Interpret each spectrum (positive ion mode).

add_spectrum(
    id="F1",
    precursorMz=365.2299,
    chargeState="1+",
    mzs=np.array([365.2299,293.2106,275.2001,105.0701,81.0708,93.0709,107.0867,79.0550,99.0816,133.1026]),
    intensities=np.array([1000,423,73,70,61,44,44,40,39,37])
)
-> Best ion formula, uncertain: C21H33O5+. This spectrum alone may not be enough to confirm it. Retention time: 4.3 min.
Peaks:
  m/z 79.0550 C6H7+
  m/z 81.0708 C6H9+
  m/z 93.0709 C7H9+
  m/z 105.0701 C8H9+
  m/z 107.0867 C8H11+
  m/z 275.2001 C18H27O2+ loss of C3H6O3
  m/z 293.2106 C18H29O3+ loss of C3H4O2
  m/z 365.2299 C21H33O5+ (precursor)

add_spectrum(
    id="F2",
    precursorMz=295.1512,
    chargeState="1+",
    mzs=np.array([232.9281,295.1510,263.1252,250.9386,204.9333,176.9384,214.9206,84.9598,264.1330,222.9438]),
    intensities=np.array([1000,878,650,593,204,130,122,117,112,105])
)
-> C14H24NaO5+; most likely C14H24O5 as [M+Na]+. No structure assigned. Much of the strong signal is not assigned to this ion. Retention time: 4.3 min.

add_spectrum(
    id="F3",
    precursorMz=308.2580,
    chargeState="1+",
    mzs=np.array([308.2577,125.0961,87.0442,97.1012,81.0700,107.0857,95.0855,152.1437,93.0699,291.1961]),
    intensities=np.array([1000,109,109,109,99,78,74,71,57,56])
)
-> Best ion formula, uncertain: C19H34NO2+. Retention time: 4.4 min.
Peaks:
  m/z 81.0700 C6H9+
  m/z 87.0442 C4H7O2+
  m/z 93.0699 C7H9+
  m/z 95.0855 C7H11+
  m/z 97.1012 C7H13+
  m/z 107.0857 C8H11+
  m/z 125.0961 C8H13O+ loss of C11H21NO
  m/z 152.1437 C10H18N+ loss of C9H16O2
  m/z 308.2577 C19H34NO2+ (precursor)

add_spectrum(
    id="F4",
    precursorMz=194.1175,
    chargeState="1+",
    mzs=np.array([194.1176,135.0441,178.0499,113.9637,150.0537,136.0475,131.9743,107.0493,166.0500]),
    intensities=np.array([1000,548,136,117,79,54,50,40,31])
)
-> Best ion formula, uncertain: C11H16NO2+. Retention time: 4.3 min.
Peaks:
  m/z 107.0493 C7H7O+ loss of C4H9NO
  m/z 135.0441 C8H7O2+ loss of C3H9N
  m/z 194.1176 C11H16NO2+ (precursor)

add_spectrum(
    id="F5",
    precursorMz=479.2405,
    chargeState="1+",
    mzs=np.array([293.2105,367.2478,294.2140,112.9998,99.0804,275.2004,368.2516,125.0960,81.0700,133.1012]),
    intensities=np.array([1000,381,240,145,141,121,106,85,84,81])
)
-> Low-mass fragments fit 133.1012 C10H13+, 81.0700 C6H9+. No formula scored well. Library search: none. Retention time: 4.3 min.

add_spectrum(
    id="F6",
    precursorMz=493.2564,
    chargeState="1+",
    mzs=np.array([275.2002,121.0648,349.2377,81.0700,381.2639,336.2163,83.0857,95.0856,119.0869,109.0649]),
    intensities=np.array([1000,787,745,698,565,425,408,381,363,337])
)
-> Low-mass fragments fit 95.0856 C7H11+, 83.0857 C6H11+, 81.0700 C6H9+. No formula scored well. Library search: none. Retention time: 4.4 min.

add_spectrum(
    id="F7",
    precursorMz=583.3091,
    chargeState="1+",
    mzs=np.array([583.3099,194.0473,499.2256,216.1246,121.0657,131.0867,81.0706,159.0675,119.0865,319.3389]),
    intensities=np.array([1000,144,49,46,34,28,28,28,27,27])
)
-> Ion formula C28H48NaO11+; adduct and structure open. This ion alone may not settle the call. Retention time: 4.4 min.

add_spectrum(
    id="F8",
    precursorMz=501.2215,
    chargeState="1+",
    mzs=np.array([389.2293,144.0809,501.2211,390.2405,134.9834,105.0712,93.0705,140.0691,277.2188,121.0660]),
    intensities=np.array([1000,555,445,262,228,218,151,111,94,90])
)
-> Low-mass fragments fit 144.0809 C10H10N+, 93.0705 C7H9+. No formula scored well. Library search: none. Retention time: 4.4 min.

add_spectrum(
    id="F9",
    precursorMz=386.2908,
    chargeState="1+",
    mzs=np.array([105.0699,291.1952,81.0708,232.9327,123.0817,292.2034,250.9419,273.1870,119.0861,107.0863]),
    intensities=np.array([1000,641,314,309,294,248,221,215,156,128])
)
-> Low-mass fragments fit 119.0861 C9H11+, 107.0863 C8H11+, 105.0699 C8H9+, 81.0708 C6H9+. Ranked ion formulas (unconfirmed): C21H40NO5+ (55% of fragment height). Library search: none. Retention time: 4.4 min.

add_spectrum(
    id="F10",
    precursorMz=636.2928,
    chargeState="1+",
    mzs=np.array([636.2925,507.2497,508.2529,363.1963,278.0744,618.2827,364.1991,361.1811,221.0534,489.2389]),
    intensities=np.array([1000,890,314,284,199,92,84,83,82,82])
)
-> C29H47N3NaO9S+; most likely C29H47N3O9S as [M+Na]+. No structure assigned. Likely class: Carboxylic acids and derivatives. Retention time: 4.3 min.
Peaks:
  m/z 221.0534 C8H10N2NaO4+
  m/z 507.2497 C24H40N2NaO6S+ loss of C5H7NO3
  m/z 618.2827 C29H45N3NaO8S+ loss of H2O
  m/z 636.2925 C29H47N3NaO9S+ (precursor)

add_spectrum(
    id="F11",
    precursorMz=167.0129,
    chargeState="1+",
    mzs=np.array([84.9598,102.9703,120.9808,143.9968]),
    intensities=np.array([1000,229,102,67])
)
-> Likely inorganic or metal-containing ion. Retention time: 4.3 min.

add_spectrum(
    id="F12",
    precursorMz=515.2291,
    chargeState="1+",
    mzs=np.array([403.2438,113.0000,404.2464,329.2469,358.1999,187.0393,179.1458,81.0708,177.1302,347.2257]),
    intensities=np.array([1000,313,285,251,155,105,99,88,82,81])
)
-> Low-mass fragments fit 81.0708 C6H9+. No formula scored well. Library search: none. Retention time: 4.4 min.

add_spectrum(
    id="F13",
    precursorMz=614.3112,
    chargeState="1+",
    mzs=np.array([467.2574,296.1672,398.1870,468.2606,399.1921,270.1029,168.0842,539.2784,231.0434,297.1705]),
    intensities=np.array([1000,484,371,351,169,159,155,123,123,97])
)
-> C29H48N3O9S+; most likely C29H47N3O9S as [M+H]+. No structure assigned. This ion alone may not settle the call. Retention time: 4.3 min.
Peaks:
  m/z 168.0842 C9H14NS+
  m/z 270.1029 C18H12N3+
  m/z 296.1672 C16H26NO2S+
  m/z 539.2784 C27H43N2O7S+ loss of C2H5NO2

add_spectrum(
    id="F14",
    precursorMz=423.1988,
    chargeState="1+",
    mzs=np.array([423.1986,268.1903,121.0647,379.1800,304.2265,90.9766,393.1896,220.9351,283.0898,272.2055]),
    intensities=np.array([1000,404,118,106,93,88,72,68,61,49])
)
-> Neutral losses: CH2O to 393.1896. No formula scored well. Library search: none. Retention time: 4.4 min.

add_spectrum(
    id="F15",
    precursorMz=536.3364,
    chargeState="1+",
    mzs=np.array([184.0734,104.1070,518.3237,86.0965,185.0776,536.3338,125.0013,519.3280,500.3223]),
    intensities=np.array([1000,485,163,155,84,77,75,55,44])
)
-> Tentatively the lipid LPC 18:2;O (C26H50NO8P, [M+H]+). Retention time: 4.3 min.
Peaks:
  m/z 86.0965 C5H12N+
  m/z 104.1070 C5H14NO+
  m/z 184.0734 C5H15NO4P+
  m/z 518.3237 C26H49NO7P+ loss of H2O
  m/z 536.3338 C26H51NO8P+ (precursor)

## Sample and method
Source: Zea mays with Bacillus subtilis
MS platform: Q-Exactive
Preparation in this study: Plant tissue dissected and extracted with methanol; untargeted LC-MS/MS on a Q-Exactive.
Extract: methanol
Treatment: Bacillus subtilis inoculation
Material: corn plant tissue
Title: Corn-Bacillus Interaction V
Repository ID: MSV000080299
